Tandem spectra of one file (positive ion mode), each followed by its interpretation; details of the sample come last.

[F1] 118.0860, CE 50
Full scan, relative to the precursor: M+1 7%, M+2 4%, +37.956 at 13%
55.0543=12 "C4H7+ (CH5NO2 lost)"
72.0807=100 "C4H10N+ (CH2O2 lost)"
118.0864=12 "C5H12NO2+ (precursor)"
Composition C5H12NO2+; not identified further. Class: Carboxylic acids and derivatives. tR 459 s.

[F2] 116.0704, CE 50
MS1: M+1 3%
70.0650=100 "C4H8N+ pyrrolinium (proline/pyrrolidine immonium)"
116.0705=29 "C5H10NO2+ (precursor)"
Best structure, with high confidence: Proline, O=C(O)C1CCCN1 (C5H9NO2, [M+H]+). Class: Carboxylic acids and derivatives. tR 459 s.
Possible structures for C5H9NO2 [M+H]+ (probability): Proline, O=C(O)C1CCCN1 0.96 | other 0.04

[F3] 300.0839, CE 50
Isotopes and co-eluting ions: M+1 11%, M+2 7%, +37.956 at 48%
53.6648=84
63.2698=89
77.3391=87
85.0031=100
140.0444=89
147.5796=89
Composition C11H19KNO6+; not identified further. Another ion of the same compound would help confirm this. Some main peaks are unassigned, so the spectrum may be mixed. tR 460 s.

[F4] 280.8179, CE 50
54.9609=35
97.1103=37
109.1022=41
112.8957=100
Likely inorganic or metal-containing ion. This scan alone may not settle the call. tR 460 s.

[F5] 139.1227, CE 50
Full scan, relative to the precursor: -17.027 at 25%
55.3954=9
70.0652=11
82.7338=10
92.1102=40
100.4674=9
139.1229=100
Composition C8H15N2+; not identified further. This scan alone may not settle the call. tR 460 s.

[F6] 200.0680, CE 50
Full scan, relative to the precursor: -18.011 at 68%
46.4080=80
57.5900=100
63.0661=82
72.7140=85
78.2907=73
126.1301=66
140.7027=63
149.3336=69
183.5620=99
Tentative composition C7H15KNO3+. Another ion of the same compound would help confirm this. Some main peaks are unassigned, so the spectrum may be mixed. tR 460 s.

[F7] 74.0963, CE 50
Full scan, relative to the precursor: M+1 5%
46.0651=12 "C2H8N+ (C2H4 lost)"
56.0492=1
56.9901=1
74.0963=100 "C4H12N+ (precursor)"
Composition C4H12N+; not identified further. Class: Organonitrogen compounds. tR 461 s.

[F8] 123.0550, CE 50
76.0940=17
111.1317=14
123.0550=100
Composition C6H7N2O+; not identified further. This scan alone may not settle the call. The spectrum may be mixed. tR 461 s.

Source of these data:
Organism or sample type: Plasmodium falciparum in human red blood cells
MS platform: Thermo Orbitrap Exploris 240
Time: 12 h
Material: red blood cells
Health: infected
Strain: PfD7-GFP
Treatment: vehicle (DMSO)
Sample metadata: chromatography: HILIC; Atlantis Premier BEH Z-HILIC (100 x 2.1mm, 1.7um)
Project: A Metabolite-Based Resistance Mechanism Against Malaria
